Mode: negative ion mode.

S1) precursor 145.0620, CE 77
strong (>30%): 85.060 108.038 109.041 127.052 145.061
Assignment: C5H9N2O3-; most likely C5H10N2O3 as [M-H]-. No structure assigned. Confidence 0.87. It comes off at 603 s.
Peaks: 145.061 C5H9N2O3- (precursor); 127.052 C5H7N2O2- (H2O lost); 109.041 C5H5N2O- (2 H2O lost)
Possible structures for C5H10N2O3 [M-H]- (probability): Glutamine, NC(=O)CCC(N)C(=O)O (0.41); Isoglutamine, NC(=O)C(N)CCC(=O)O (0.05); none of these (0.54)

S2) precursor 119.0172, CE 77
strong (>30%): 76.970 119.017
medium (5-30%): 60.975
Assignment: Ion formula probably C4H7O2S-. Likely class: Sulfonyls. Confidence 0.51. The spectrum may be mixed. It comes off at 603 s.
Peaks: 119.017 C4H7O2S- (precursor); 76.970 CHO2S- (C3H6 lost); 60.975 CHOS- (C3H6O lost)

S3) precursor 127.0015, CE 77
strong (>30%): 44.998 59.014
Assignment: Reads as salt cluster ion (C3H4O4Na-). This scan alone may not settle the call. Confidence 0.95. It comes off at 603 s.

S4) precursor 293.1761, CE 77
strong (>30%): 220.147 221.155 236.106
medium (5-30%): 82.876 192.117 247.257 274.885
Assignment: Tentative formulas, best first: C17H25O4- (65% of fragment height). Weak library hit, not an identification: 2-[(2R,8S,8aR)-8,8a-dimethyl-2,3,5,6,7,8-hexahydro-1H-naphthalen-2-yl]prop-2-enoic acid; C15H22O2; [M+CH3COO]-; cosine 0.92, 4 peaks. It comes off at 603 s.

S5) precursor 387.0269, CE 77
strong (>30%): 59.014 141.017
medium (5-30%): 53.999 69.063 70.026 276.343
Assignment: Reads as salt cluster ion (C10H15O10Na4-). Confidence 0.84. It comes off at 604 s.

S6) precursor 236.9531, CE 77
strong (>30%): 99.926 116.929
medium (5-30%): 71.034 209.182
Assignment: Likely inorganic or metal-containing ion. This scan alone may not settle the call. Confidence 0.78. It comes off at 605 s.

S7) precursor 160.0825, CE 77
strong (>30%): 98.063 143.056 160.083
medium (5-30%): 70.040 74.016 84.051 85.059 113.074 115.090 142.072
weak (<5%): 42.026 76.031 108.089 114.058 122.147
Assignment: Losses from the precursor: NH3 to 143.056, H2O to 142.072. It comes off at 606 s.

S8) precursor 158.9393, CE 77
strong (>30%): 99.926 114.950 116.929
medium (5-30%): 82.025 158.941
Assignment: Likely metal adduct ion. Confidence 0.82. It comes off at 606 s.

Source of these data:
Source: Escherichia coli
MS platform: Thermo Orbitrap Exploris 240
Material: bacterial cell pellet
Time: 0 h
Strain: clinical isolate
Dose: 4x MIC
Study: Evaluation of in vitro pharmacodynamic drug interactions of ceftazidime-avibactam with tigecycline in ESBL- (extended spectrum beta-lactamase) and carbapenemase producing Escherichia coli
